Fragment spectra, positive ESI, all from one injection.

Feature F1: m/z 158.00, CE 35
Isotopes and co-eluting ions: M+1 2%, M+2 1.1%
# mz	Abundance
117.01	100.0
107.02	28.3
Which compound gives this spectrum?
Reads as inorganic or metal-containing ion. This scan alone may not settle the call. Eluted at 29.9 min.

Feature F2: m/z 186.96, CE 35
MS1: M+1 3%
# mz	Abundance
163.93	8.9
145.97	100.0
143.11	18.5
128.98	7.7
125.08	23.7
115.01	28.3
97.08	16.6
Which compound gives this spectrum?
Reads as inorganic or metal-containing ion. This scan alone may not settle the call. Eluted at 29.9 min.

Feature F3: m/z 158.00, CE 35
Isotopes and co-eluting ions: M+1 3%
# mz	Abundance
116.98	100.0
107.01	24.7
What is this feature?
Reads as inorganic or metal-containing ion. This scan alone may not settle the call. Eluted at 29.9 min.

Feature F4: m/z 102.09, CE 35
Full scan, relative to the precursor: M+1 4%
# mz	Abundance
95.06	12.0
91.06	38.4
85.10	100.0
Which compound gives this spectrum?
The ion is C5H12NO+. This scan alone may not settle the call. Eluted at 29.9 min.

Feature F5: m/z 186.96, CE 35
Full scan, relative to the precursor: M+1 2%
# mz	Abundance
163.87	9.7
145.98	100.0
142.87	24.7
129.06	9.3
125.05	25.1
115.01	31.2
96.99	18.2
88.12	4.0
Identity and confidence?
Reads as inorganic or metal-containing ion. This scan alone may not settle the call. Eluted at 29.9 min.

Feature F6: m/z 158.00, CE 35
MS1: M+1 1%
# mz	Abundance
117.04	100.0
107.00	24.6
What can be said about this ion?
Reads as inorganic or metal-containing ion. This scan alone may not settle the call. Eluted at 30.0 min.

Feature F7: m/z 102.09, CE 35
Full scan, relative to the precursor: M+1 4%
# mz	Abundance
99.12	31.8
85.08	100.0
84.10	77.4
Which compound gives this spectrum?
Ion formula probably C5H12NO+. This scan alone may not settle the call. Eluted at 30.0 min.

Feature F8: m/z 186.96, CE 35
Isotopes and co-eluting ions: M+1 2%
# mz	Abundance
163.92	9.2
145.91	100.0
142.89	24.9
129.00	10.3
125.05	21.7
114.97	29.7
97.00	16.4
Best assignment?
Reads as inorganic or metal-containing ion. This scan alone may not settle the call. Eluted at 30.0 min.

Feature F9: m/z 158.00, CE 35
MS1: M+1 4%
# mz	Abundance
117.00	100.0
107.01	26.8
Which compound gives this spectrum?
Reads as inorganic or metal-containing ion. This scan alone may not settle the call. Eluted at 30.0 min.

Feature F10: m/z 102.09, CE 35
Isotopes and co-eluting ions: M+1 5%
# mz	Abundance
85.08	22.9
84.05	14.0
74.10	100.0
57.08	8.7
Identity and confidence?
The ion is C5H12NO+. This scan alone may not settle the call. Eluted at 30.1 min.
Candidates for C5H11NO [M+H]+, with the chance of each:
- 21% Diethylformamide, CCN(C=O)CC
- 8% N-Butylformamide, CCCCNC=O
- 71% none of these

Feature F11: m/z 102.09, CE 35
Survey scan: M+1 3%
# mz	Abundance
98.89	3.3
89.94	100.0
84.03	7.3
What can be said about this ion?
Ion formula probably C5H12NO+. This scan alone may not settle the call. Eluted at 30.1 min.

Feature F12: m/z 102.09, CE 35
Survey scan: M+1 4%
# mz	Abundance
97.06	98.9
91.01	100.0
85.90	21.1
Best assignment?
Ion formula probably C5H12NO+. This scan alone may not settle the call. Eluted at 30.2 min.

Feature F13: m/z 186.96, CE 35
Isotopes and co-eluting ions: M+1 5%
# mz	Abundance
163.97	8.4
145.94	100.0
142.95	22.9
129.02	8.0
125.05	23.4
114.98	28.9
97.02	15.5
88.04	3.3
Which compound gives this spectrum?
Reads as inorganic or metal-containing ion. This scan alone may not settle the call. Eluted at 30.2 min.

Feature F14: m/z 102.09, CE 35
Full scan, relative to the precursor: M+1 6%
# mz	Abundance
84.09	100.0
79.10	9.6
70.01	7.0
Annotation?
Ion formula probably C5H12NO+. This scan alone may not settle the call. Eluted at 30.2 min.

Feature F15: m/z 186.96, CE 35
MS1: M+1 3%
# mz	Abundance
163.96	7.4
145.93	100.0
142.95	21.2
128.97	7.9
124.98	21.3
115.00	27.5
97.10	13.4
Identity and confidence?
Reads as inorganic or metal-containing ion. Eluted at 30.2 min.

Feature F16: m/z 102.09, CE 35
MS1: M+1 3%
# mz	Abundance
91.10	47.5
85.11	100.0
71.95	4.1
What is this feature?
Ion formula probably C5H12NO+. This scan alone may not settle the call. Eluted at 30.2 min.

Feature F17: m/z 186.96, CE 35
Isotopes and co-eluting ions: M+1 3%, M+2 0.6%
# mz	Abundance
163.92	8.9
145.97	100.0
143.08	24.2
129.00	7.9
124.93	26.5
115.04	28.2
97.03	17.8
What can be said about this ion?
Reads as inorganic or metal-containing ion. This scan alone may not settle the call. Eluted at 30.2 min.

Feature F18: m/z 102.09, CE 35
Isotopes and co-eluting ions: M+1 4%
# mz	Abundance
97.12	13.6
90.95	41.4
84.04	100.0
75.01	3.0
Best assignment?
Ion formula probably C5H12NO+. This scan alone may not settle the call. Eluted at 30.3 min.

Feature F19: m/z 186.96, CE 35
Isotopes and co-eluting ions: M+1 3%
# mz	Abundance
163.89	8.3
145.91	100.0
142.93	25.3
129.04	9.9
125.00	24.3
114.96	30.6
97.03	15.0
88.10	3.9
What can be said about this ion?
Reads as inorganic or metal-containing ion. Eluted at 30.3 min.

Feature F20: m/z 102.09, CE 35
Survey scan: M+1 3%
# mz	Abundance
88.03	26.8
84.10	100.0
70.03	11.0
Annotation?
Ion formula probably C5H12NO+. This scan alone may not settle the call. Eluted at 30.3 min.

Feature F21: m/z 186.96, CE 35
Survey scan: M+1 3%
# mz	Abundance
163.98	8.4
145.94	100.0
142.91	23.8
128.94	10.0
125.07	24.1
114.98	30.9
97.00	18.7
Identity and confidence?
Reads as inorganic or metal-containing ion. Eluted at 30.3 min.

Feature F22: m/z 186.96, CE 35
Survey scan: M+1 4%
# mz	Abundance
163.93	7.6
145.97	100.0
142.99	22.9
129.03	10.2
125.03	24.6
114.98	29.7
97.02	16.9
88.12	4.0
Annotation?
Reads as inorganic or metal-containing ion. This scan alone may not settle the call. Eluted at 30.4 min.

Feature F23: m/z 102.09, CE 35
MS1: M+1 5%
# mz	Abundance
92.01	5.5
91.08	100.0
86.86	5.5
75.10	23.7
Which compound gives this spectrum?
Ion formula probably C5H12NO+. This scan alone may not settle the call. Eluted at 30.4 min.

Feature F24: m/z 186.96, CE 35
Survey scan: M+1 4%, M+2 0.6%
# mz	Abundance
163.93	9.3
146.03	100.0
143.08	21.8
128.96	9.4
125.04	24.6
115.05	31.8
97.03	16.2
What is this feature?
Reads as inorganic or metal-containing ion. This scan alone may not settle the call. Eluted at 30.4 min.

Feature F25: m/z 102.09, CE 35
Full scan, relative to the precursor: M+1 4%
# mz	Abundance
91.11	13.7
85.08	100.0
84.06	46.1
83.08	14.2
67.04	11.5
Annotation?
Ion formula probably C5H12NO+. This scan alone may not settle the call. Eluted at 30.4 min.

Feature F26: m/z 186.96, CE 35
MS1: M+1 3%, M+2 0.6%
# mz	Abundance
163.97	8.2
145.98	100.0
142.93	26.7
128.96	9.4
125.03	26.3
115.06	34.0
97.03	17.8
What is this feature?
Reads as inorganic or metal-containing ion. This scan alone may not settle the call. Eluted at 30.5 min.

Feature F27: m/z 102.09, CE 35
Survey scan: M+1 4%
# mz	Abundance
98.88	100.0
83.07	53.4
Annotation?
Ion formula probably C5H12NO+. Eluted at 30.7 min.

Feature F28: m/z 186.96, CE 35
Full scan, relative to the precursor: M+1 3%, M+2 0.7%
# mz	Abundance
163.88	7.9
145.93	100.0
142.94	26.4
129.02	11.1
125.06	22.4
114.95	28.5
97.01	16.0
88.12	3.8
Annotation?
Reads as inorganic or metal-containing ion. This scan alone may not settle the call. Eluted at 30.8 min.

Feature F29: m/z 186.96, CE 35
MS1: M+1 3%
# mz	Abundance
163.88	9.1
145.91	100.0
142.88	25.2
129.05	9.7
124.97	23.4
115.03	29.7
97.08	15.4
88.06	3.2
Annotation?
Reads as inorganic or metal-containing ion. This scan alone may not settle the call. Eluted at 30.8 min.

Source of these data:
Listed for the study as a whole: Physcomitrium patens, blank sample
Mass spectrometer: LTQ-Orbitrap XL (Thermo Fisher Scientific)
Sample metadata: treatment: 18O treatment; tissue: gametophore; strain: Gransden; organism: Physcomitrium patens
Title: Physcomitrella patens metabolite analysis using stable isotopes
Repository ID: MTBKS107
